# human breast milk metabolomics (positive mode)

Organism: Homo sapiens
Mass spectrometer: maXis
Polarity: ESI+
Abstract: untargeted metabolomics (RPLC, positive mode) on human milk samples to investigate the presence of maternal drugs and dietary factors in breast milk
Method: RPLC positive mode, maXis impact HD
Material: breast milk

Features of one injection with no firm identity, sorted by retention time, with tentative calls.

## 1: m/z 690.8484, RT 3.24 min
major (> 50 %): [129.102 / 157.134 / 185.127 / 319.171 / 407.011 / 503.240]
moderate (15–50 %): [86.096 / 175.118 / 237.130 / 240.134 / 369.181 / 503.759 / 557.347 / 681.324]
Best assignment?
Small ions: 86.096 C5H12N+.

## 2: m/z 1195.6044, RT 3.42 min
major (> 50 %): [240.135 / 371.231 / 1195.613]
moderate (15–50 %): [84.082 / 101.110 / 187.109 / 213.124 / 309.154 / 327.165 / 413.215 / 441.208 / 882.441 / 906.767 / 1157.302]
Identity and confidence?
Small ions: 84.082 C5H10N+.

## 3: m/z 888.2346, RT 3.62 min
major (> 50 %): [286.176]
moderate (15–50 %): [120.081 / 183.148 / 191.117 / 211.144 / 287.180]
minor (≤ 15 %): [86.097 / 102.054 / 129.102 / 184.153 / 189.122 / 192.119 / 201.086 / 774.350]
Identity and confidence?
Small ions: 102.054 C4H8NO2+, 86.097 C5H12N+.

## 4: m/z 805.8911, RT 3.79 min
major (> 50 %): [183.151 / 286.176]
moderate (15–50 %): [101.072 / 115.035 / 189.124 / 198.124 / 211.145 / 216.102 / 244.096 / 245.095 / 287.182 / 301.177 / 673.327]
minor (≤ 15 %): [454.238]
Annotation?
Small ions: 101.072 C4H9N2O+.

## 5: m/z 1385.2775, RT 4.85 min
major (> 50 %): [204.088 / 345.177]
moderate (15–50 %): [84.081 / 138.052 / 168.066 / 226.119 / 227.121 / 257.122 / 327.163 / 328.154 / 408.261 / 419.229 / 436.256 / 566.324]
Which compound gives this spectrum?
Small ions: 84.081 C5H10N+.

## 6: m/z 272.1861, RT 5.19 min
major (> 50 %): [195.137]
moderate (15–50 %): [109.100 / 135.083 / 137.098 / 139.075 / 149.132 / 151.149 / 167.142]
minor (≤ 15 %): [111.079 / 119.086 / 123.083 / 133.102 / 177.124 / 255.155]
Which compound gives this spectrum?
C14H26NO4+; most likely C14H22O4 as [M+NH4]+. No structure assigned. A better scan would help confirm this.
Peak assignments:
- 109.100 C8H13+
- 111.079 C7H11O+
- 119.086 C9H11+
- 133.102 C10H13+
- 139.075 C8H11O2+
- 149.132 C11H17+
- 151.149 C11H19+
- 167.142 C11H19O+
- 195.137 C12H19O2+ loss of C2H7NO2

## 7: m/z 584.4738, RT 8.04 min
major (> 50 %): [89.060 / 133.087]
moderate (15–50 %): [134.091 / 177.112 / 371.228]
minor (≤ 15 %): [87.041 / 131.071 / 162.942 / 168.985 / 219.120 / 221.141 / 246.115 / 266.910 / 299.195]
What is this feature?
[M+NH4]+ of C30H62O9; a weak lead is CCCCCCCCCCCCCCOCCOCCOCCOCCOCCOCCOCCOCCO or something close to it.
Peak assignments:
- 89.060 C4H9O2+
- 131.071 C6H11O3+
- 133.087 C6H13O3+
- 177.112 C8H17O4+
- 371.228 C16H35O9+
Chance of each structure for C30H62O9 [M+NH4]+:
- CCCCCCCCCCCCCCOCCOCCOCCOCCOCCOCCOCCOCCO (0.70)
- other (0.30)

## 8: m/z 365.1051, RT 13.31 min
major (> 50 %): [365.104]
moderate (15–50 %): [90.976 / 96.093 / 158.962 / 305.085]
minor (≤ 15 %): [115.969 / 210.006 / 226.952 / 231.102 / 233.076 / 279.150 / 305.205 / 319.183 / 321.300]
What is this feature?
Neutral losses: C2H4O2 to 305.085.
